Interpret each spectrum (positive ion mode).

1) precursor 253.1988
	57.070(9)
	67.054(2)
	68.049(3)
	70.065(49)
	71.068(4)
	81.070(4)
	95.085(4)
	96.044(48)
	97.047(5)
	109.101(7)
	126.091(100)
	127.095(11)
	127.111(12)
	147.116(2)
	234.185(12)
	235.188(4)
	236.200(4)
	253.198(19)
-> The ion is C15H26NO2+. What was isolated is the M+1 isotope of that ion. (p = 0.98). Elutes at 492 s.

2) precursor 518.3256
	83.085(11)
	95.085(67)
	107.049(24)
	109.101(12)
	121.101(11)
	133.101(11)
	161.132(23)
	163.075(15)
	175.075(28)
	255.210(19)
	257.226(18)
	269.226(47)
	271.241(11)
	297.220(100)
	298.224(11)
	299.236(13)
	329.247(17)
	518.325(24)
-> Ranked ion formulas (unconfirmed): C33H44NO4+, score 0.89. If C33H44NO4+: peaks explained: 297.220 C21H29O+, 269.226 C20H29+, 175.075 C11H11O2+, 161.132 C12H17+, 107.049 C7H7O+, 95.085 C7H11+. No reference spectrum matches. Elutes at 493 s.

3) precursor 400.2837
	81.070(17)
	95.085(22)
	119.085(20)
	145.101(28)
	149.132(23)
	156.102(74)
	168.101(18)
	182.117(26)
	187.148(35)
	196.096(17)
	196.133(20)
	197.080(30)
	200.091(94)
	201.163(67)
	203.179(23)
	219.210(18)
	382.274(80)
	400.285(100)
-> Losses from the precursor: H2O to 382.274. Main product ions: 382.274 C25H36NO2+, 201.163 C15H21+, 187.148 C14H19+, 156.102 C8H14NO2+. C25H38NO3+; most likely C25H37NO3 as [M+H]+. No structure assigned. (p = 0.91). Elutes at 494 s.
Candidates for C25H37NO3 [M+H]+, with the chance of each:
- CC=C(C)C1C(C)=CC2CCCC(C)C2C1C(=O)C1=C(O)C(C(C)C)N(C)C1=O 30%
- CC=C(C)C1C(C)=CC2CCCC(C)C2C1C(O)=C1C(=O)NC(C(C)CC)C1=O (in silico) 4%
- none of these 66%

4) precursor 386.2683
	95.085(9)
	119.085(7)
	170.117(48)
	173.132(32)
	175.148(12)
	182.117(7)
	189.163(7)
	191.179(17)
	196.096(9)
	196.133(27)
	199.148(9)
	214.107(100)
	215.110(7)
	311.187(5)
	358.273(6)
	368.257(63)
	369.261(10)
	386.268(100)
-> Losses from the precursor: H2O to 368.257. Main product ions: 368.257 C24H34NO2+, 196.133 C11H18NO2+, 173.132 C13H17+, 170.117 C9H16NO2+. C24H36NO3+; most likely C24H35NO3 as [M+H]+. No structure assigned. (p = 0.92). Elutes at 494 s.

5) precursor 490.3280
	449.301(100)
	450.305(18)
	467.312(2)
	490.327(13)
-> Ion formula probably C30H45NNaO3+. Another ion of the same compound would help confirm this. (p = 0.61). Elutes at 494 s.

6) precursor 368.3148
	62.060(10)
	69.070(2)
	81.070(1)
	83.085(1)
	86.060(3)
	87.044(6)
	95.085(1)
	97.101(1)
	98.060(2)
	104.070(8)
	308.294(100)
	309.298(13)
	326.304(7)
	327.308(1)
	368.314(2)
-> Losses from the precursor: C2H4O2 to 308.294. Peaks explained: 326.304 C20H40NO2+, 308.294 C20H38NO+, 104.070 C4H10NO2+, 87.044 C4H7O2+, 62.060 C2H8NO+. Tentatively 2-[[(Z)-octadec-9-enoyl]amino]ethyl acetate, CCCCCCCCC=CCCCCCCCC(=O)NCCOC(C)=O or a related isomer (C22H41NO3, [M+H]+). (p = 0.62). Elutes at 495 s.
Candidates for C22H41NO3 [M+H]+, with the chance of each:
- 2-[[(Z)-octadec-9-enoyl]amino]ethyl acetate, CCCCCCCCC=CCCCCCCCC(=O)NCCOC(C)=O 62%
- none of these 38%

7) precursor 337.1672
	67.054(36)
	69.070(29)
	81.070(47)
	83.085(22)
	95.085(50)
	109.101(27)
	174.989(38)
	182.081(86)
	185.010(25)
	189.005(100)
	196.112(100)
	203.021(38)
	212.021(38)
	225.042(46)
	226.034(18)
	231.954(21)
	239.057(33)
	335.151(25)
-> Likely calcium adduct ion: CaC15H27N3O3+. (p = 0.52). Elutes at 495 s.

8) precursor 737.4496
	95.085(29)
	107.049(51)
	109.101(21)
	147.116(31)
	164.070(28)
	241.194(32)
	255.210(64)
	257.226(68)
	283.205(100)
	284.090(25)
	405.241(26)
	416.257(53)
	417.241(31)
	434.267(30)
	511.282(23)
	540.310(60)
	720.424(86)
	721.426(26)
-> Ion formula probably C39H71KO8P+. Another ion of the same compound would help confirm this. (p = 0.70). Elutes at 495 s.

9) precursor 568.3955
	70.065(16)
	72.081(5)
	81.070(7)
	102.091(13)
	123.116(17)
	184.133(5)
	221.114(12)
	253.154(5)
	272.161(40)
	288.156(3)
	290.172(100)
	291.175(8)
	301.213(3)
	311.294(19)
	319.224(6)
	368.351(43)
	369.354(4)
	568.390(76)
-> Fragments with one fitting formula: 123.116 C9H15+, 102.091 C5H12NO+, 70.065 C4H8N+. No formula scored well. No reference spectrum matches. Elutes at 496 s.

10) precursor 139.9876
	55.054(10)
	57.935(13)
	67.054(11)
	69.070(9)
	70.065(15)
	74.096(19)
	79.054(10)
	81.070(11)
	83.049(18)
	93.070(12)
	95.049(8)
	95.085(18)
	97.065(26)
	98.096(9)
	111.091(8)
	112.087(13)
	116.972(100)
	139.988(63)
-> No formula scored well. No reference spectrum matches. Elutes at 497 s.

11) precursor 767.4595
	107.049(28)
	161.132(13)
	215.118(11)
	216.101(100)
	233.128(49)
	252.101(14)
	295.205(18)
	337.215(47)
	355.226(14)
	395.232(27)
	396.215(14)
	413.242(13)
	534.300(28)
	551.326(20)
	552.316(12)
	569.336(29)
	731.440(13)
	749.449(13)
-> Losses from the precursor: H2O to 749.449, 2 H2O to 731.440. Fragments with one fitting formula: 161.132 C12H17+, 107.049 C7H7O+. No formula scored well. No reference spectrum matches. Elutes at 497 s.

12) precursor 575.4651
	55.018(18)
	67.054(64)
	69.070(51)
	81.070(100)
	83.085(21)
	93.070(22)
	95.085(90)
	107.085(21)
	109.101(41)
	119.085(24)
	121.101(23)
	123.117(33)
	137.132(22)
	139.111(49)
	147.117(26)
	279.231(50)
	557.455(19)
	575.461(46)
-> Losses from the precursor: H2O to 557.455. Ion formula probably C36H63O5+. Elutes at 498 s.

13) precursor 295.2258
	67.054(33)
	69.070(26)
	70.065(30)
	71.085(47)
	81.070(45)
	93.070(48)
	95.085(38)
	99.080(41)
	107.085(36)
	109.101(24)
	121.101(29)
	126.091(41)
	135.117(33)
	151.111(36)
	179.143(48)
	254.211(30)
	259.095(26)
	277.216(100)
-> Losses from the precursor: H2O to 277.216. Fragments with one fitting formula: 93.070 C7H9+, 81.070 C6H9+, 71.085 C5H11+. No formula scored well. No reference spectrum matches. Elutes at 498 s.

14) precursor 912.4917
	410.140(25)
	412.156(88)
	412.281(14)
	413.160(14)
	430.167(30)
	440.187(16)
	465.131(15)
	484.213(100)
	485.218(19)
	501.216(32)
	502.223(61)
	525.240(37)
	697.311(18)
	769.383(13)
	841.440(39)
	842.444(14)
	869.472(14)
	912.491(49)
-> No formula scored well. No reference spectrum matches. Elutes at 498 s.

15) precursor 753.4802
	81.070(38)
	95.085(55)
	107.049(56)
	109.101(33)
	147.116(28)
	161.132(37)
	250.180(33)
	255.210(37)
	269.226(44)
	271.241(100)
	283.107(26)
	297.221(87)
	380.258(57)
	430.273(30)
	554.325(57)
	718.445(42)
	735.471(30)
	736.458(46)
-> Losses from the precursor: H2O to 735.471, H2O + NH3 to 718.445. Fragments with one fitting formula: 107.049 C7H7O+, 95.085 C7H11+, 81.070 C6H9+. Ranked ion formulas (unconfirmed): C47H65N2O6+, score 0.10. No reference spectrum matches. Elutes at 500 s.

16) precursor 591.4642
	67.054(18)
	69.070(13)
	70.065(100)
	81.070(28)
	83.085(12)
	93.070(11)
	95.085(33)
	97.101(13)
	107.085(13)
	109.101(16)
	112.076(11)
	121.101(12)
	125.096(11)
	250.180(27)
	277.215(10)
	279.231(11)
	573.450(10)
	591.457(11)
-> Fragments with one fitting formula: 95.085 C7H11+, 81.070 C6H9+, 70.065 C4H8N+. No formula scored well. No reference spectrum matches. Elutes at 502 s.

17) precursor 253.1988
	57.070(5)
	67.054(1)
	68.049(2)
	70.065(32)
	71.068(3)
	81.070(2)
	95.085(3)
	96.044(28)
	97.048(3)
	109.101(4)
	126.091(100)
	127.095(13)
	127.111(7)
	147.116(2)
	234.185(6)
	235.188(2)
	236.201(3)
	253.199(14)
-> The ion is C15H26NO2+. What was isolated is the M+1 isotope of that ion. (p = 0.98). Elutes at 503 s.

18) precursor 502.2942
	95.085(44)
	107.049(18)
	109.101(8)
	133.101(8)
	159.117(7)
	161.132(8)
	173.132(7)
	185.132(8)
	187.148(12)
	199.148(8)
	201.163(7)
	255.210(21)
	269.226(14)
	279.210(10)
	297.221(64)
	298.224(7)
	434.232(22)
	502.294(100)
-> Losses from the precursor: C5H8 to 434.232. Peaks explained: 434.232 C27H32NO4+, 297.221 C21H29O+, 269.226 C20H29+, 255.210 C19H27+, 107.049 C7H7O+, 95.085 C7H11+. Tentatively C=CC1(C)C=C(C)C2C3C(Oc4ccc(cc4)CC4C(=O)NC(=O)C4C(=O)C31)C1C(C)CC(C)CC21C or a related isomer (C32H39NO4, [M+H]+). (p = 0.50). Elutes at 503 s.
Candidates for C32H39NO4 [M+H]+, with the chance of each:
- C=CC1(C)C=C(C)C2C3C(Oc4ccc(cc4)CC4C(=O)NC(=O)C4C(=O)C31)C1C(C)CC(C)CC21C 9%
- CC1=CC2(C)C(C)OC3=C4C(=O)NC(=O)C4Cc4ccc(cc4)OC4C(C32)C1C1(C)CC(C)CC(C)C41 6%
- none of these 85%

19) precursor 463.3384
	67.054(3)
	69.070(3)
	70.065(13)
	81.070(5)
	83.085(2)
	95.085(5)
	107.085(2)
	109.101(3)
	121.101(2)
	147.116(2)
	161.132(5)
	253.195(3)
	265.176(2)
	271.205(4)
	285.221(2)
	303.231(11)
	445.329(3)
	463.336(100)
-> Losses from the precursor: H2O to 445.329. Fragments with one fitting formula: 161.132 C12H17+, 81.070 C6H9+, 70.065 C4H8N+. No formula scored well. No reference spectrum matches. Elutes at 504 s.

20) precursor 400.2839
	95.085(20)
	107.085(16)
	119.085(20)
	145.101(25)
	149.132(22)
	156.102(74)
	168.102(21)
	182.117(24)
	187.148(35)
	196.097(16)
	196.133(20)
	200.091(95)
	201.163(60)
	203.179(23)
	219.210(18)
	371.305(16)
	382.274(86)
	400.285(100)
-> Losses from the precursor: H2O to 382.274. Peaks explained: 382.274 C25H36NO2+, 201.163 C15H21+, 156.102 C8H14NO2+. C25H38NO3+; most likely C25H37NO3 as [M+H]+. No structure assigned. (p = 0.92). Elutes at 504 s.
Candidates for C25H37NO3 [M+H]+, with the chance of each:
- CC=C(C)C1C(C)=CC2CCCC(C)C2C1C(=O)C1=C(O)C(C(C)C)N(C)C1=O 42%
- CC=C(C)C1C(C)=CC2CCCC(C)C2C1C(O)=C1C(=O)NC(C(C)CC)C1=O (in silico) 4%
- none of these 54%

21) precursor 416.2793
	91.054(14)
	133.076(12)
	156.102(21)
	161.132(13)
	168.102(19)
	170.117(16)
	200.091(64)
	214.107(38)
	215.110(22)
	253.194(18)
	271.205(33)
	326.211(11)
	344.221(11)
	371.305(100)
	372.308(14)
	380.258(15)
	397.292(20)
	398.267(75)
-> Losses from the precursor: 2 H2O to 380.258. Fragments: 398.267 C25H36NO3+, 214.107 C10H16NO4+, 200.091 C9H14NO4+. Ion formula probably C25H38NO4+. (p = 0.86). Elutes at 504 s.
Candidates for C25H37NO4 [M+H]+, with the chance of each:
- Salmeterol, OCc1cc(C(O)CNCCCCCCOCCCCc2ccccc2)ccc1O 7%
- Phomacin C, CC1=CC2C=C(C)C(C)C3C(CC(C)C)NC(=O)C23C(=O)C=CC(O)CC(CO)C1 4%
- Phomacin D, CC1=CC2C=C(C)C(C)C3C(CC(C)C)NC(=O)C23C(=O)CCC(=O)CC(CO)C1 3%
- none of these 86%

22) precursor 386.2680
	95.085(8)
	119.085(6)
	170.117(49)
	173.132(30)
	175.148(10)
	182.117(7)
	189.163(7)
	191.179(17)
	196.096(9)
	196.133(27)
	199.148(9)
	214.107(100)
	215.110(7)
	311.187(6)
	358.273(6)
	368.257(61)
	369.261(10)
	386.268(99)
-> Losses from the precursor: H2O to 368.257. Main product ions: 368.257 C24H34NO2+, 196.133 C11H18NO2+, 191.179 C14H23+, 175.148 C13H19+, 173.132 C13H17+, 170.117 C9H16NO2+. C24H36NO3+; most likely C24H35NO3 as [M+H]+. No structure assigned. (p = 0.92). Elutes at 504 s.

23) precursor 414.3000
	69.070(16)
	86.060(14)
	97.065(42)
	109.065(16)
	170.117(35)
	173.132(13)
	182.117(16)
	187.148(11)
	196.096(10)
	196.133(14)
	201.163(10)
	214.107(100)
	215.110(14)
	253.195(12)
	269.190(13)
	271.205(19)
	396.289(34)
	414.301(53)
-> Losses from the precursor: H2O to 396.289. Main product ions: 396.289 C26H38NO2+, 170.117 C9H16NO2+, 97.065 C6H9O+. C26H40NO3+; most likely C26H39NO3 as [M+H]+. No structure assigned. (p = 0.96). Elutes at 505 s.
Candidates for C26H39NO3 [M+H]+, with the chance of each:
- CC=C(C)C1C=CC2CC(C)CC(C)C2C1C(O)=C1C(=O)C(C(C)CC)N(C)C1=O 28%
- Trichobotrysin E, CC=C(C)C1C(C)=CC2CCCC(C)C2C1C(O)=C1C(=O)C(C(C)CC)N(C)C1=O 17%
- none of these 55%

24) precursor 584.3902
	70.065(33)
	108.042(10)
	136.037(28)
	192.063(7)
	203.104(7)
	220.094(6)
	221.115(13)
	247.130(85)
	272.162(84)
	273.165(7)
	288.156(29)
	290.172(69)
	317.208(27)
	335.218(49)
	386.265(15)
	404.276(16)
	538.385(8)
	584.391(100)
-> Losses from the precursor: CH2O2 to 538.385. Fragments with one fitting formula: 70.065 C4H8N+. Ranked ion formulas (unconfirmed): C33H53F3NO4+, score 0.28. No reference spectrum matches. Elutes at 505 s.

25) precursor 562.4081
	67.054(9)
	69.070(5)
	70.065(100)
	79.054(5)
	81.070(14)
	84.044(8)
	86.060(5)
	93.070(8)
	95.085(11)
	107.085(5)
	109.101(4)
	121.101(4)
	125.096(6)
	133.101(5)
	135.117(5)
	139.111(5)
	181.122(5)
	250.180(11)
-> Ranked ion formulas (unconfirmed): C33H56NO6+, score 0.90. If C33H56NO6+: peaks explained: 250.180 C15H24NO2+, 125.096 C8H13O+, 95.085 C7H11+, 93.070 C7H9+, 81.070 C6H9+, 67.054 C5H7+. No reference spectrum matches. Elutes at 507 s.

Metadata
Source given for the study: Alternaria
Mass spectrometer: Q Exactive
Time: 3 weeks
Method: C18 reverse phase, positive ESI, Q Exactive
Extract: ethyl acetate
Material: fungal culture extract
Data set: Chemical and Genetic Fungal Diversity
